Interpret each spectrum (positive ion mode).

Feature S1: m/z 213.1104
# Strong
121.1001 [C9H13+] 149.0958 [C10H13O+] 195.0999 [C11H15O3+] 213.1114 [precursor]
# Medium
91.0515 93.0698 [C7H9+] 99.0452 [C5H7O2+] 103.0560 105.0339 [C7H5O+] 107.0858 [C8H11+] 123.1119 131.0848 [C10H11+] 133.1064 135.0817 150.0979 167.1045 [C10H15O2+] 193.1217 196.1031 211.0958 211.1277
# Weak
126.0591 184.0784
Annotation: Best ion formula, uncertain: C11H17O4+. tR 190 s.

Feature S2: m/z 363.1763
# Strong
122.0339 137.0586 [C8H9O2+] 163.0737 [C10H11O2+] 164.0752 181.0457
# Medium
105.0330 [C7H5O+] 106.0382 133.0628 [C9H9O+] 153.0896 [C9H13O2+] 183.1453 185.1158 [C10H17O3+] 187.0705 189.0896 [C12H13O2+] 220.0885 233.1877 [C16H25O+] 273.1888 295.1294 [C19H19O3+] 296.1328 327.1581 [C20H23O4+] 327.2090 343.6970 363.1779 [precursor]
Annotation: [M+H]+ of C20H26O6; a weak lead is Secoisolariciresinol, COc1cc(CC(CO)C(CO)Cc2ccc(O)c(OC)c2)ccc1O or something close to it. A better scan would help confirm this. tR 192 s.
Ranked candidates for C20H26O6 [M+H]+: Secoisolariciresinol, COc1cc(CC(CO)C(CO)Cc2ccc(O)c(OC)c2)ccc1O: 0.25; Tetrahydrodehydrodiconiferyl alcohol, COc1cc(CC(CO)c2cc(CCCO)cc(OC)c2O)ccc1O: 0.09; COc1cc(CC(CO)C(CO)Cc2ccc(O)c(CO)c2)ccc1O: 0.06; something else: 0.60

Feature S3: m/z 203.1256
# Strong
111.0452 [C6H7O2+] 121.1006 [C9H13+] 139.1121 [C9H15O+] 201.1104 203.1266 [precursor]
# Medium
101.0593 [C5H9O2+] 111.1171 [C8H15+] 122.1045 129.0524 [C6H9O3+] 157.1161 167.1059 [C10H15O2+] 183.1007 185.1175 [C10H17O3+]
# Weak
95.0810 97.0634 [C6H9O+] 97.0987 [C7H13+] 99.0769 119.0829 125.0972 [C8H13O+] 136.0425 140.1196 141.0903 [C8H13O2+]
Annotation: Best ion formula, uncertain: C10H19O4+. tR 208 s.

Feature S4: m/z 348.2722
# Strong
155.1056 [C9H15O2+] 171.1006 [C9H15O3+] 173.1167 [C9H17O3+] 195.1371 277.2151 [C18H29O2+] 295.2253 [C18H31O3+] 296.2300
# Medium
93.0698 [C7H9+] 109.0993 [C8H13+] 156.1077 161.1394 163.1125 [C11H15O+] 169.0864 [C9H13O3+] 181.1206 [C11H17O2+] 182.1280 189.1102 [C9H17O4+] 196.1133 213.1483 241.1958 259.2002 278.2197 333.1720
Annotation: Best ion formula, uncertain: C18H38NO5+. tR 247 s.

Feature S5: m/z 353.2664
# Strong
261.2215 [C18H29O+]
# Medium
149.1301 [C11H17+] 159.1180 243.2079 [C18H27+] 262.2248 335.2603 353.2654 [precursor]
# Weak
95.0770 101.0555 123.1147 [C9H15+] 163.1472 [C12H19+] 175.0792 187.1484 [C14H19+] 194.0748 214.0746 219.1778 227.1699 233.2270 [C17H29+] 244.2174 291.1889 317.2390 351.2164
Annotation: Likely formula C21H36O4 ([M+H]+, ion C21H37O4+). tR 333 s.

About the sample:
Organism or sample type: Homo sapiens
Acquired on: maXis
Preparation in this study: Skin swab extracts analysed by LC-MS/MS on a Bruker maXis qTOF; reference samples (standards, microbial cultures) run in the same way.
This injection: material: skin swab
Project: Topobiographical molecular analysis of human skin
